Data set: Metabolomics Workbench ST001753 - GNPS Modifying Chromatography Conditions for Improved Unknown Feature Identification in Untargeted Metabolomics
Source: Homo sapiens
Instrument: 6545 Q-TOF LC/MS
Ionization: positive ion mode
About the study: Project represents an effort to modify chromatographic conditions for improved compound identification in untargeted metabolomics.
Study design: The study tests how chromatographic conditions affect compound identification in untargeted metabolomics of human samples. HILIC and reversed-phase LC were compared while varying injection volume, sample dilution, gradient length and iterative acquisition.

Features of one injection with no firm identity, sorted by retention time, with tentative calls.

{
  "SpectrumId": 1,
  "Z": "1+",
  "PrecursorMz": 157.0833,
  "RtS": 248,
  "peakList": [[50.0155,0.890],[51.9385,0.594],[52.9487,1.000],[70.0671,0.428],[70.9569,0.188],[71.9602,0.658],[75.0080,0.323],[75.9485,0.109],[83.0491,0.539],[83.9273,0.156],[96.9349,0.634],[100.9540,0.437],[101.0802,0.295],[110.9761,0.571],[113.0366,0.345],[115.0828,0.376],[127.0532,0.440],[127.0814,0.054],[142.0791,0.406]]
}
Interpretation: Low-mass fragments fit 83.0491 C5H7O+.

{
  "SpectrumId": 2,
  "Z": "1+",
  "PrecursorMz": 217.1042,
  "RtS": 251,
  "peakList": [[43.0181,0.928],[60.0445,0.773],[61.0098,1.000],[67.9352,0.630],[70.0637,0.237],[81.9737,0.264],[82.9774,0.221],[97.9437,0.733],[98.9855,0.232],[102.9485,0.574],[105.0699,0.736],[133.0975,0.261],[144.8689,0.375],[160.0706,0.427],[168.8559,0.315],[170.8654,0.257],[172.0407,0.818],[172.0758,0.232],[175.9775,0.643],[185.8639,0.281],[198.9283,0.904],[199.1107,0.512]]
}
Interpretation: Low-mass fragments fit 105.0699 C8H9+, 60.0445 C2H6NO+.

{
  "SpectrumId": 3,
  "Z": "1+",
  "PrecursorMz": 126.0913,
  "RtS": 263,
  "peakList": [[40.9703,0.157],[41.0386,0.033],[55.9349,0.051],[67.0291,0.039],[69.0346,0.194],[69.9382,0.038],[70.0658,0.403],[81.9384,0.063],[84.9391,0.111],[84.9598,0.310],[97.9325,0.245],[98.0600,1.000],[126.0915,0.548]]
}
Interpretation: Ion formula probably C7H12NO+. This ion alone may not settle the call.
Assigned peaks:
- 70.0658 = C4H8N+ (loss of C3H4O)
- 98.0600 = C5H8NO+ (loss of C2H4)
- 126.0915 = precursor

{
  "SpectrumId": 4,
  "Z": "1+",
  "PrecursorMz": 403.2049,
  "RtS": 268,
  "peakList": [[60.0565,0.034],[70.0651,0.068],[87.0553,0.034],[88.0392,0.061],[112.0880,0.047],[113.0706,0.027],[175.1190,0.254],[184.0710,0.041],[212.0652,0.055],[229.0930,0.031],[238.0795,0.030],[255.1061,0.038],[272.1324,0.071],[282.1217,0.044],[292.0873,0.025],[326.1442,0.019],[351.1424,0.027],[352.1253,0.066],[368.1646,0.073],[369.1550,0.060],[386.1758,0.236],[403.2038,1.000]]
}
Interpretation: [M+H]+ of C14H26N8O6; a weak lead is Asn-Asn-Arg, NC(=O)CC(N)C(=O)NC(CC(N)=O)C(=O)NC(CCCN=C(N)N)C(=O)O or something close to it. Likely class: Polypeptides.
Assigned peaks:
- 70.0651 = C4H8N+
- 87.0553 = C3H7N2O+
- 88.0392 = C3H6NO2+
- 113.0706 = C5H9N2O+
- 175.1190 = C6H15N4O2+
- 184.0710 = C7H10N3O3+
- 229.0930 = C8H13N4O4+ (loss of C6H14N4O2)
- 238.0795 = C8H10N6O3+•
- 255.1061 = C8H13N7O3+•
- 272.1324 = C8H16N8O3+•
- 386.1758 = C14H24N7O6+ (loss of NH3)
- 403.2038 = precursor
Candidates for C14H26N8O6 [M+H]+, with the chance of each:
- Asn-Asn-Arg, NC(=O)CC(N)C(=O)NC(CC(N)=O)C(=O)NC(CCCN=C(N)N)C(=O)O 0.46
- something else 0.54

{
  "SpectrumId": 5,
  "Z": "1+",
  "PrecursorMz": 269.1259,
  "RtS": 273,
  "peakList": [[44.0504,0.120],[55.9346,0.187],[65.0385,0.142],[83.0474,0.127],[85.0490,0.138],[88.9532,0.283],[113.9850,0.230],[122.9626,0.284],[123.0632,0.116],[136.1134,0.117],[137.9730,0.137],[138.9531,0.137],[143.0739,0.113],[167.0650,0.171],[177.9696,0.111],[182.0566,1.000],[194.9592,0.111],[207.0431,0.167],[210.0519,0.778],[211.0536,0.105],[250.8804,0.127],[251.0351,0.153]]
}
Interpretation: Ion formula C14H18N2NaO2+; adduct and structure open. This ion alone may not settle the call.

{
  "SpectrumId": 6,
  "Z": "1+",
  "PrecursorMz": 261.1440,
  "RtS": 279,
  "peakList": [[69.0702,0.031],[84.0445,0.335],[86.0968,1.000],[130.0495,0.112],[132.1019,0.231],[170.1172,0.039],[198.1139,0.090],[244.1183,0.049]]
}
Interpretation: [M+H]+ of C11H20N2O5; a weak lead is 2-[[(4S)-4-amino-4-carboxybutanoyl]amino]hexanoic acid, CCCCC(NC(=O)CCC(N)C(=O)O)C(=O)O or something close to it.
Assigned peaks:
- 84.0445 = C4H6NO+ (loss of C7H15NO4)
- 86.0968 = C5H12N+ (loss of C6H9NO5)
- 130.0495 = C5H8NO3+ (loss of C6H13NO2)
- 132.1019 = C6H14NO2+ (loss of C5H7NO3)
- 244.1183 = C11H18NO5+ (loss of NH3)
Candidates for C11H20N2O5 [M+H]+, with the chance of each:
- gamma-Glutamylleucine, CC(C)CC(NC(=O)CCC(N)C(=O)O)C(=O)O 0.30
- gamma-Glu-Ile, CCC(C)C(NC(=O)CCC(N)C(=O)O)C(=O)O 0.15
- 2-[[(4S)-4-amino-4-carboxybutanoyl]amino]hexanoic acid, CCCCC(NC(=O)CCC(N)C(=O)O)C(=O)O 0.08
- something else 0.47

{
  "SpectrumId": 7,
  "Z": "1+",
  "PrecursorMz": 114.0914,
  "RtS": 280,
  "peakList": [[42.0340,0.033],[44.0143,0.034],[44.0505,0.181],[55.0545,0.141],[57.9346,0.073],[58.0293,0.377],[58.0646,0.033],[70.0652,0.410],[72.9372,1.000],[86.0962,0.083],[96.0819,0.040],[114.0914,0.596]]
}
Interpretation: C6H12NO+; most likely C6H11NO as [M+H]+. No structure assigned.

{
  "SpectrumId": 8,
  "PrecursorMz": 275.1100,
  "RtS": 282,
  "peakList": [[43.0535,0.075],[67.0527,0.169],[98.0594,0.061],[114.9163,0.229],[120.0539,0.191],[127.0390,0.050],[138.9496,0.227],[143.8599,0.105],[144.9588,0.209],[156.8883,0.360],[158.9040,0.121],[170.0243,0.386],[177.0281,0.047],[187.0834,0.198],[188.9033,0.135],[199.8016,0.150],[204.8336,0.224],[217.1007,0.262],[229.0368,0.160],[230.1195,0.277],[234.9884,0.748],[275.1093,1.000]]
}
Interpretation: Low-mass fragments fit 43.0535 C3H7+.

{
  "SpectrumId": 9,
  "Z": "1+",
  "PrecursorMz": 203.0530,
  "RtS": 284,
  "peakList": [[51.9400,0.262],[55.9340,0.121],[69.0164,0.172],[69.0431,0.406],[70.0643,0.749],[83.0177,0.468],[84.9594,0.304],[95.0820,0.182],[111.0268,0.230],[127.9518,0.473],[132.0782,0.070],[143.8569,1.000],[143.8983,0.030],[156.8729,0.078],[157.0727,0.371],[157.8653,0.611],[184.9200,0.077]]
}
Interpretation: Ion formula probably C7H8N4NaO2+. This ion alone may not settle the call. Much of the strong signal is not assigned to this ion.

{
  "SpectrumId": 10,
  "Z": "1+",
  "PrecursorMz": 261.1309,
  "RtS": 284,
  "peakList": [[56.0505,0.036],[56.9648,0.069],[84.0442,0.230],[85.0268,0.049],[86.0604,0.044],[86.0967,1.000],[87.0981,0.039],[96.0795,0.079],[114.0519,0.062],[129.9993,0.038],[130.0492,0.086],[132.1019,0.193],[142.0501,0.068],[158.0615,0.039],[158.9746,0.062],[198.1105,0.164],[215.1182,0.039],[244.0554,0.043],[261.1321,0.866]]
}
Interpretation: Low-mass fragments fit 132.1019 C6H14NO2+, 86.0967 C5H12N+, 84.0442 C4H6NO+. Commonly read as 86.0967 (leucine or isoleucine immonium), 84.0442 (glutamate or glutamine fragment), though other structures fit.

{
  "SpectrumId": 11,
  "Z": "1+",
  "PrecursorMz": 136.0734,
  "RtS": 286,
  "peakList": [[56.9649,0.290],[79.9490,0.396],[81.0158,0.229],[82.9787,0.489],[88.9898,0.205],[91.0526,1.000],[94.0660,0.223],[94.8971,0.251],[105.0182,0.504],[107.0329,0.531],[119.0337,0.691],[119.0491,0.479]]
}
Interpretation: Ion formula C6H11NNaO+; adduct and structure open. This ion alone may not settle the call.

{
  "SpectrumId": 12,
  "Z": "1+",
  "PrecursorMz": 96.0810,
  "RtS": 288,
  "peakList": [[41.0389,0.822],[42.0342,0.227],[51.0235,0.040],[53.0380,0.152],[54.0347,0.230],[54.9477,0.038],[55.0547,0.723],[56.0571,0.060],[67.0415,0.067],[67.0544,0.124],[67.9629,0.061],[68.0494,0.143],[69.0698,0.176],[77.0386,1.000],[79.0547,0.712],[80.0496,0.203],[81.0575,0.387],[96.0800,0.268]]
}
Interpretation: Ion formula C6H10N+; adduct and structure open.
Assigned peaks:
- 41.0389 = C3H5+ (loss of C3H5N)
- 42.0342 = C2H4N+ (loss of C4H6)
- 51.0235 = C4H3+ (loss of C2H7N)
- 53.0380 = C4H5+ (loss of C2H5N)
- 54.0347 = C3H4N+ (loss of C3H6)
- 55.0547 = C4H7+ (loss of C2H3N)
- 67.0544 = C5H7+ (loss of CH3N)
- 68.0494 = C4H6N+ (loss of C2H4)
- 69.0698 = C5H9+ (loss of HCN)
- 79.0547 = C6H7+ (loss of NH3)
- 80.0496 = C5H6N+ (loss of CH4)
- 96.0800 = precursor

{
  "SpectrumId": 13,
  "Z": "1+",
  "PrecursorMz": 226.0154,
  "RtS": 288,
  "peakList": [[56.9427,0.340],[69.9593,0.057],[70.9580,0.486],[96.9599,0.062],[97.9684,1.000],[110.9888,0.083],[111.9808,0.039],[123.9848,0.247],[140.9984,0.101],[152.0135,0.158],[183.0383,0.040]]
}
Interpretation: Likely inorganic or metal-containing ion.

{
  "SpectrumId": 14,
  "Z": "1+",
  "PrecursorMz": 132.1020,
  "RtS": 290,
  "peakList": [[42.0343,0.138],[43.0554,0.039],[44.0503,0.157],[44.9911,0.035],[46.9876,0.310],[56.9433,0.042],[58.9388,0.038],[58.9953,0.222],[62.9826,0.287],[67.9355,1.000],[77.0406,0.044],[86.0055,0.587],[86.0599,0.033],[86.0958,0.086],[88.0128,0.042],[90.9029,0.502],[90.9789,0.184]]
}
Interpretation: Ion formula C6H14NO2+; adduct and structure open. This scan alone may not settle the call. Much of the strong signal is not assigned to this ion.

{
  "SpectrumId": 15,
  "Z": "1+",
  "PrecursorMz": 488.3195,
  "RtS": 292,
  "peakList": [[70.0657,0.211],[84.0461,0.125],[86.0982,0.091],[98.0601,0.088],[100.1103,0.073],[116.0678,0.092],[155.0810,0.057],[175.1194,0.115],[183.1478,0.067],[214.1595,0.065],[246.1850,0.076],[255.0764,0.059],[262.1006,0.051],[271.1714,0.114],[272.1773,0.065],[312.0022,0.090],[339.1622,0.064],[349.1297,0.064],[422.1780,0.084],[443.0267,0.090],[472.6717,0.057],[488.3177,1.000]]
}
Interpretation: Low-mass fragments fit 98.0601 C5H8NO+, 70.0657 C4H8N+. Commonly read as 70.0657 (proline immonium), though other structures fit.

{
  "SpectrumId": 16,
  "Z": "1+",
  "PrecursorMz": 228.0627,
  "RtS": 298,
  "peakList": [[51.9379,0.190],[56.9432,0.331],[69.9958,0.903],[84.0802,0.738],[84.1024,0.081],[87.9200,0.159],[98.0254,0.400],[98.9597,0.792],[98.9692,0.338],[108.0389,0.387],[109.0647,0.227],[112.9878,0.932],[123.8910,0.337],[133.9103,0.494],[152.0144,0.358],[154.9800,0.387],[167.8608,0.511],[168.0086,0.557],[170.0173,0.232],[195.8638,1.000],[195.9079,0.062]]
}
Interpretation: Low-mass fragments fit 109.0647 C7H9O+, 84.0802 C5H10N+. Commonly read as 84.0802 (lysine or pipecolate immonium), though other structures fit.

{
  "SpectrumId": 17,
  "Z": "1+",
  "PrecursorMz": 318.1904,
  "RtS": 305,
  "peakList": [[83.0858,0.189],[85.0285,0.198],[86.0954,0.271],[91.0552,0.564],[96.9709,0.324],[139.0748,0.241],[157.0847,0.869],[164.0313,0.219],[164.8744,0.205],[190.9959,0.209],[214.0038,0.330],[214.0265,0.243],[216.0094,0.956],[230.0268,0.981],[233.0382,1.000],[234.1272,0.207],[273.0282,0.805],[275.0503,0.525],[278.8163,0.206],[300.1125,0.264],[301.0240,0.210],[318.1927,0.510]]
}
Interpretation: Low-mass fragments fit 85.0285 C4H5O2+, 83.0858 C6H11+.

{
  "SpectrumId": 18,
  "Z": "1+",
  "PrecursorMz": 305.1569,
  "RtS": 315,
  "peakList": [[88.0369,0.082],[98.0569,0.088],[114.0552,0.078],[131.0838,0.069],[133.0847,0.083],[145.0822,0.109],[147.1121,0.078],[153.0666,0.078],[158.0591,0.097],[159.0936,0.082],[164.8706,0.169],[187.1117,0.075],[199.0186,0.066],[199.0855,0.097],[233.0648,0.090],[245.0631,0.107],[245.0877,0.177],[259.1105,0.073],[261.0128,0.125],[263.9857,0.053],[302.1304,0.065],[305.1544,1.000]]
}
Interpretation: Low-mass fragments fit 147.1121 C6H15N2O2+, 114.0552 C5H8NO2+.

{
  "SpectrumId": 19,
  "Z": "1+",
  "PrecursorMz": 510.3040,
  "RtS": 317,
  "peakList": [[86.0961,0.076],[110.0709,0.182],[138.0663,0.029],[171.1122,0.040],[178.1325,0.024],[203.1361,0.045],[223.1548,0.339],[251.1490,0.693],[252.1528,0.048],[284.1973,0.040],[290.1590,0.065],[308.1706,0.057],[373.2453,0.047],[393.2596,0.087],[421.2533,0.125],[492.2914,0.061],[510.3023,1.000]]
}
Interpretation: [M+H]+ of C23H39N7O6; a weak lead is CC(C)CC(NC(=O)CNC(=O)C(CC(C)C)NC(=O)C(N)Cc1cnc[nH]1)C(=O)NC(C)C(=O)O or something close to it. Likely class: Polypeptides.
Assigned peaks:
- 86.0961 = C5H12N+
- 110.0709 = C5H8N3+
- 138.0663 = C6H8N3O+
- 171.1122 = C8H15N2O2+
- 223.1548 = C11H19N4O+
- 284.1973 = C14H26N3O3+
- 290.1590 = C13H24NO6+
- 308.1706 = C14H22N5O3+
- 393.2596 = C19H33N6O3+ (loss of C4H7NO3)
- 421.2533 = C20H33N6O4+ (loss of C3H7NO2)
- 492.2914 = C23H38N7O5+ (loss of H2O)
- 510.3023 = precursor
Candidates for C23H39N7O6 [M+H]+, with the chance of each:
- CC(C)CC(NC(=O)CNC(=O)C(CC(C)C)NC(=O)C(N)Cc1cnc[nH]1)C(=O)NC(C)C(=O)O 0.25
- CCC(C)C(NC(=O)C(N)Cc1cnc[nH]1)C(=O)NCC(=O)NC(CC(C)C)C(=O)NC(C)C(=O)O (in silico) 0.03
- something else 0.72

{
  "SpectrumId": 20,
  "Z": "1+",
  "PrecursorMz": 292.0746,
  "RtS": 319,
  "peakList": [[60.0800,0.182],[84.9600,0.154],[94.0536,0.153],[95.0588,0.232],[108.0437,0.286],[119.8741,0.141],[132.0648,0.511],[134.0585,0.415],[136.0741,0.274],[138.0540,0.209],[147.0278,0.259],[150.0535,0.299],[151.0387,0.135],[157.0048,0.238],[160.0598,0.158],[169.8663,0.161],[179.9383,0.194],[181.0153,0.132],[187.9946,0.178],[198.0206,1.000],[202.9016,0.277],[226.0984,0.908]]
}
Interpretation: C13H14N3O3S+; most likely C13H13N3O3S as [M+H]+. No structure assigned.

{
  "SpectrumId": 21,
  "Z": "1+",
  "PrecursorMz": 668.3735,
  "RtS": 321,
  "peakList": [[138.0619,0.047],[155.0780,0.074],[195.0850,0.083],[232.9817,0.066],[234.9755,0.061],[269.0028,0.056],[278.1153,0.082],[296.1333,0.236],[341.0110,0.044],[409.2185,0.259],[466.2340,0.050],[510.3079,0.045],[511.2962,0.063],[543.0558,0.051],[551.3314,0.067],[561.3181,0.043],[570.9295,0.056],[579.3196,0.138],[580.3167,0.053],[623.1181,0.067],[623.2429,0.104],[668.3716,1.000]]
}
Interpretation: C29H50N9O9+; most likely C29H49N9O9 as [M+H]+. No structure assigned. Likely class: Polypeptides. This scan alone may not settle the call.
Assigned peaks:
- 269.0028 = C9H5N2O8+
- 296.1333 = C11H22NO8+
- 341.0110 = C9H5N6O9+
- 511.2962 = C22H39N8O6+ (loss of C7H11NO3)
- 580.3167 = C25H42N9O7+ (loss of C4H8O2)
- 668.3716 = precursor

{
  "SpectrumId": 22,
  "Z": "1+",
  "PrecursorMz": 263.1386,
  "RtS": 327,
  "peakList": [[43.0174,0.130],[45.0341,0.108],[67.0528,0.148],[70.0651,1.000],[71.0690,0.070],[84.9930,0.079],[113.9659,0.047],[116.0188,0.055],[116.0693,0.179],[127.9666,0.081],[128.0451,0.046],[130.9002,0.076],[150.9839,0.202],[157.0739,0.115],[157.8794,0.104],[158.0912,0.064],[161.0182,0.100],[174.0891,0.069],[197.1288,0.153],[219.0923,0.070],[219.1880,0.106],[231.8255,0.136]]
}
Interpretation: Ion formula probably C14H19N2O3+.
Assigned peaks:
- 43.0174 = C2H3O+
- 45.0341 = C2H5O+
- 70.0651 = C4H8N+ (loss of C10H11NO3)
- 197.1288 = C10H17N2O2+ (loss of C4H2O)
